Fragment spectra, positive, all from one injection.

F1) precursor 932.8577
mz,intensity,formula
575.5898,194,
577.6064,123,
579.7570,31,
603.6053,487,C41H79O2+
605.6062,595,
607.5858,72,
631.6602,882,
632.7051,43,C44H90N+
633.6559,999,
635.6543,359,
659.6652,291,C45H87O2+
661.7092,84,
898.0607,35,
915.9318,323,
Result: Ion formula probably C59H114NO6+. RT = 4343 s

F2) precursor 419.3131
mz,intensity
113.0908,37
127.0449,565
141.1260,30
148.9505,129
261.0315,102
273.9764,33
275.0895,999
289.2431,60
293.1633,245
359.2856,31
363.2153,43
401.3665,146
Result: Ion formula probably C26H43O4+. This scan alone may not settle the call. Some main peaks are unassigned, so the spectrum may be mixed. RT = 4344 s

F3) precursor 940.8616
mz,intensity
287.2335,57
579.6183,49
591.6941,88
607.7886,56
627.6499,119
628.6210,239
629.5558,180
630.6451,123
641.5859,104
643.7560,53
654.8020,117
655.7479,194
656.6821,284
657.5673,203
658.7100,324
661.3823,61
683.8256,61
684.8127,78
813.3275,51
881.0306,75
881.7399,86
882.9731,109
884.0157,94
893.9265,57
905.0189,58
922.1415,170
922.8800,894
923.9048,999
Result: Ion formula probably C61H114NO5+. This ion alone may not settle the call. RT = 4336 s

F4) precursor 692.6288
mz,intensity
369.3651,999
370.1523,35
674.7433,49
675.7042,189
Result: Ion formula probably C47H82NO2+. Some main peaks are unassigned, so the spectrum may be mixed. RT = 4334 s

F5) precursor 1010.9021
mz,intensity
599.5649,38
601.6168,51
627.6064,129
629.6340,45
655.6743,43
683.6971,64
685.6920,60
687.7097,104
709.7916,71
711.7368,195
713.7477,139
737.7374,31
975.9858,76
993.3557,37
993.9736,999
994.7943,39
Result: Composition C65H120NO6+; not identified further. This scan alone may not settle the call. Some main peaks are unassigned, so the spectrum may be mixed. RT = 4340 s

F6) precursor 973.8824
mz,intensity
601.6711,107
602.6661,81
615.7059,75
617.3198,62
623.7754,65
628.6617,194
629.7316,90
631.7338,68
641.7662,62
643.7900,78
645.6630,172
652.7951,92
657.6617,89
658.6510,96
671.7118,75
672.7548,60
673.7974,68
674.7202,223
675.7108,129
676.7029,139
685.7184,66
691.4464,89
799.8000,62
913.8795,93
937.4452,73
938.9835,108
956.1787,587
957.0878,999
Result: Ion formula probably C61H117N2O6+. This ion alone may not settle the call. RT = 4329 s

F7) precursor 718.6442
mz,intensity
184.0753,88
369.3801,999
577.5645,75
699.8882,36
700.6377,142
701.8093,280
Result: Ion formula probably C49H84NO2+. This scan alone may not settle the call. Some main peaks are unassigned, so the spectrum may be mixed. RT = 4338 s

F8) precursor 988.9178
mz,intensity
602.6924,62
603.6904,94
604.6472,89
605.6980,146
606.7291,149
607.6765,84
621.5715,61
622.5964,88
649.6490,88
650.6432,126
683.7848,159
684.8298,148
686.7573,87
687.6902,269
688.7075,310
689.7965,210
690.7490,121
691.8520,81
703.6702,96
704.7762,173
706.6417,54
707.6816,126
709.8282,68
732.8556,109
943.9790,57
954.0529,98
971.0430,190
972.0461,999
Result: Ion formula probably C63H122NO6+. RT = 4330 s

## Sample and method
Source: Mus musculus
Mass spectrometer: LTQ Orbitrap Velos
Preparation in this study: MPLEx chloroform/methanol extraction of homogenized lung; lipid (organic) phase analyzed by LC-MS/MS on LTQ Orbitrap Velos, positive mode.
Time: 7 days
Material: lung
Method: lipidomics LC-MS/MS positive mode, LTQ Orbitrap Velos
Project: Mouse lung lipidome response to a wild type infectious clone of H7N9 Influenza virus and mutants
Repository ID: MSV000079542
